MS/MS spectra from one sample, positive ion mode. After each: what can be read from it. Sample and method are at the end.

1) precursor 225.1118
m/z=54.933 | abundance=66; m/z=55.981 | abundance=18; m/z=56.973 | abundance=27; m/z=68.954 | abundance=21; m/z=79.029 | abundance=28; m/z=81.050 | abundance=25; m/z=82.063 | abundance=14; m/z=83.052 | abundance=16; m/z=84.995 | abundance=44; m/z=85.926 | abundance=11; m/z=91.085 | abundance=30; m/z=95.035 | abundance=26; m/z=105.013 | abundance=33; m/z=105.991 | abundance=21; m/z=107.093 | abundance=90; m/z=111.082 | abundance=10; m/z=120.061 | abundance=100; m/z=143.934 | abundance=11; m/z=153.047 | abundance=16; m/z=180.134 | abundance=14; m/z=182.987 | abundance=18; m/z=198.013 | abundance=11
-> Composition C12H17O4+; not identified further. This scan alone may not settle the call. Much of the strong signal is not assigned to this ion. Elutes at 29.3 min.

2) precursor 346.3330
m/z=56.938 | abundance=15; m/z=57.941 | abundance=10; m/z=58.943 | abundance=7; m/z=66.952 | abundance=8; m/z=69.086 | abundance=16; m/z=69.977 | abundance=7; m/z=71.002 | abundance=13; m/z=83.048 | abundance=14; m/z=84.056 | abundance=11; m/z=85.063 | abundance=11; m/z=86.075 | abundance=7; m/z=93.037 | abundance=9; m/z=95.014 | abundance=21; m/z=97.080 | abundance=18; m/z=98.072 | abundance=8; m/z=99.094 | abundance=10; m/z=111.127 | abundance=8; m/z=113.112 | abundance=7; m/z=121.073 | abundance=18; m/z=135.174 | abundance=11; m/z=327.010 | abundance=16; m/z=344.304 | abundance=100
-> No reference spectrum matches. No formula scored well. Elutes at 29.3 min.

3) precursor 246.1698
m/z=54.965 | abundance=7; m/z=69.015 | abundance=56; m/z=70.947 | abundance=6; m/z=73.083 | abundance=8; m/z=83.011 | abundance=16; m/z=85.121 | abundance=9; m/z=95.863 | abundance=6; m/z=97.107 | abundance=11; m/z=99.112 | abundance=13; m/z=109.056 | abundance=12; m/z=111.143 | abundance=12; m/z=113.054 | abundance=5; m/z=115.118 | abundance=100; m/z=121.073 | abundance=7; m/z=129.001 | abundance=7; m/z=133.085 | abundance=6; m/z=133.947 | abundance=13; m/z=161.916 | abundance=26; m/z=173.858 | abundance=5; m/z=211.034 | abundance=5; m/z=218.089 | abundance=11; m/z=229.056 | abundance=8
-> Best ion formula, uncertain: C12H24NO4+. Much of the strong signal is not assigned to this ion. Elutes at 29.3 min.

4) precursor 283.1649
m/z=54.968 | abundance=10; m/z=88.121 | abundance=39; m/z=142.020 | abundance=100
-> Best ion formula, uncertain: C14H23N2O4+. This scan alone may not settle the call. Much of the strong signal is not assigned to this ion. Elutes at 29.3 min.

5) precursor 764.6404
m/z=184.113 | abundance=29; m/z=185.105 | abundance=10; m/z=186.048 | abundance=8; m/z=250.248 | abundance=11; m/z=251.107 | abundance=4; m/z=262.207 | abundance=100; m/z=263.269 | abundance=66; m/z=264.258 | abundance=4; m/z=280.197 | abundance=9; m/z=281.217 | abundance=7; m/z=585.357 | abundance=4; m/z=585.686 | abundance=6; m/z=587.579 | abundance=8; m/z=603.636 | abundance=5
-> Best ion formula, uncertain: C46H86NO7+. Much of the strong signal is not assigned to this ion. Elutes at 29.3 min.

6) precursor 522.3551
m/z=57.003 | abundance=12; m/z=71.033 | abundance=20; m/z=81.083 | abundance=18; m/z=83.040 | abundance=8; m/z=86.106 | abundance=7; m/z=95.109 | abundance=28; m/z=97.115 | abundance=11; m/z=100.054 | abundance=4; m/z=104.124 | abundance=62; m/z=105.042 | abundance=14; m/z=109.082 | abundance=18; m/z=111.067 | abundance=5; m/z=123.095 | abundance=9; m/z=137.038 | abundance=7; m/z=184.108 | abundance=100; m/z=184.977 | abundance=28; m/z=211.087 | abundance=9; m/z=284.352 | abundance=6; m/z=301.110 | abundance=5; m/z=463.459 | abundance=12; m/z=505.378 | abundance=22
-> Best ion formula, uncertain: C26H53NO7P+. This scan alone may not settle the call. Much of the strong signal is not assigned to this ion. Elutes at 29.3 min.

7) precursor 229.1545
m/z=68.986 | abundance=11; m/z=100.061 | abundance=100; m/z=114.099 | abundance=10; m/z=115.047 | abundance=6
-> Best ion formula, uncertain: C11H21N2O3+. This scan alone may not settle the call. Much of the strong signal is not assigned to this ion. Elutes at 29.3 min.

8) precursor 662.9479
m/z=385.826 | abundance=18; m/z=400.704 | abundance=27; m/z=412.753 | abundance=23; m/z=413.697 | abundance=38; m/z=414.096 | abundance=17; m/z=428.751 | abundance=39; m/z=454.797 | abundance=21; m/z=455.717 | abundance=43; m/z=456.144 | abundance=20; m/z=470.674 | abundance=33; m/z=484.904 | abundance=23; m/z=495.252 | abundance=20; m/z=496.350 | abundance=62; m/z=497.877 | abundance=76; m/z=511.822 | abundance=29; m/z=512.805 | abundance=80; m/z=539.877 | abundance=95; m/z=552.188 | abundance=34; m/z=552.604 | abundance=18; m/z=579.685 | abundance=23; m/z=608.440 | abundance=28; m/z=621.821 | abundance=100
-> Reads as inorganic or metal-containing ion. Elutes at 29.3 min.

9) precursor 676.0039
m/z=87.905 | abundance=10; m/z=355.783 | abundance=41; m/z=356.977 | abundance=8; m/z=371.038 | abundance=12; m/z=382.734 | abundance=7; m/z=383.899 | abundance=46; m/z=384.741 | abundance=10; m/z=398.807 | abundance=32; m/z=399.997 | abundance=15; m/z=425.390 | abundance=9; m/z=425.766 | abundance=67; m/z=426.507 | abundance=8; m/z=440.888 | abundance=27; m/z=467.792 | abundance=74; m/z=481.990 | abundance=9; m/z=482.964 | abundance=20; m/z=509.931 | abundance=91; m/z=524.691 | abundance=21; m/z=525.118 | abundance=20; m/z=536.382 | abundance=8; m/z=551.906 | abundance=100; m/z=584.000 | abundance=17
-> Reads as inorganic or metal-containing ion. Elutes at 29.3 min.

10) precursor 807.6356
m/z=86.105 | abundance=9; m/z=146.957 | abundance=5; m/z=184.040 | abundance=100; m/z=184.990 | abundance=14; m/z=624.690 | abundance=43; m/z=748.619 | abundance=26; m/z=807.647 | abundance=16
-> Ion C45H89N2NaO6P+, likely [M+Na]+ of C45H89N2O6P; structure open. This scan alone may not settle the call. Elutes at 29.3 min.

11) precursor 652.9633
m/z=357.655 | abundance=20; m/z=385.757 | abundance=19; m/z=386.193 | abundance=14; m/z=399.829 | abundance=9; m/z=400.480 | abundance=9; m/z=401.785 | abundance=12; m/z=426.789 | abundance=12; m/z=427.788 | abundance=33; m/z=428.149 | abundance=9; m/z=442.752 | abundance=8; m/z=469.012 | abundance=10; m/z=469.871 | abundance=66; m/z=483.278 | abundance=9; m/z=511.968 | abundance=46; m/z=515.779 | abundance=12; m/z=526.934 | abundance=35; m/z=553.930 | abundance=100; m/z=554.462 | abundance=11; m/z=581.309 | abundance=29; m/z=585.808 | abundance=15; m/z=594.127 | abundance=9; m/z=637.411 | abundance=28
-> Reads as inorganic or metal-containing ion. Elutes at 29.3 min.

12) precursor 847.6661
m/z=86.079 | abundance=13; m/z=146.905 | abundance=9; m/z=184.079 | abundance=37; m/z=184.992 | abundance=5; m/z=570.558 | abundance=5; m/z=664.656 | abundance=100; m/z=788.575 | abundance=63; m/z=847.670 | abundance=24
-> Composition C48H93N2NaO6P+; not identified further. Another ion of the same compound would help confirm this. Elutes at 29.3 min.

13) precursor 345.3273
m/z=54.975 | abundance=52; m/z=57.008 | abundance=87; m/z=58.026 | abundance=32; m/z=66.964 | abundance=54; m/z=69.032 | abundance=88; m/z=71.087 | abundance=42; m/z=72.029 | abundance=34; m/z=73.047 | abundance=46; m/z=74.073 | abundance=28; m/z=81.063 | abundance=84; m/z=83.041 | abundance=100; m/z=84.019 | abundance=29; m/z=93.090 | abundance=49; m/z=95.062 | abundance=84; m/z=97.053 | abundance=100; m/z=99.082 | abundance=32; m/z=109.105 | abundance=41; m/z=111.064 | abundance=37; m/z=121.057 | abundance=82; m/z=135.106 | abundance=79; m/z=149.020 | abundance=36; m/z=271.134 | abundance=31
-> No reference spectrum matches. No formula scored well. Elutes at 29.3 min.

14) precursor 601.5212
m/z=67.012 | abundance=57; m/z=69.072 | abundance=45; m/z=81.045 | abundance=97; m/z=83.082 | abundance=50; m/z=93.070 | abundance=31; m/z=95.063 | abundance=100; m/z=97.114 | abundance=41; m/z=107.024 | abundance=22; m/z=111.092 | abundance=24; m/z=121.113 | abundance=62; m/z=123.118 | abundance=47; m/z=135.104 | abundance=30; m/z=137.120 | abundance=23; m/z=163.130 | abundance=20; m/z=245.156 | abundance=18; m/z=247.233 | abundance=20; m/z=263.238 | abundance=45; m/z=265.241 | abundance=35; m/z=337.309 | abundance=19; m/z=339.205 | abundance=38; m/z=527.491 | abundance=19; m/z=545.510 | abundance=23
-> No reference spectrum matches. No formula scored well. Elutes at 29.3 min.

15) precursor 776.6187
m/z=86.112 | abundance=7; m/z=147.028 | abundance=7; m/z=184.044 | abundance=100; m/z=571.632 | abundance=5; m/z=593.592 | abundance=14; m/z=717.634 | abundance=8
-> Best ion formula, uncertain: C43H87NO8P+. This scan alone may not settle the call. Elutes at 29.4 min.

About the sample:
Species: Homo sapiens
Instrument: Orbitrap Eclipse
Preparation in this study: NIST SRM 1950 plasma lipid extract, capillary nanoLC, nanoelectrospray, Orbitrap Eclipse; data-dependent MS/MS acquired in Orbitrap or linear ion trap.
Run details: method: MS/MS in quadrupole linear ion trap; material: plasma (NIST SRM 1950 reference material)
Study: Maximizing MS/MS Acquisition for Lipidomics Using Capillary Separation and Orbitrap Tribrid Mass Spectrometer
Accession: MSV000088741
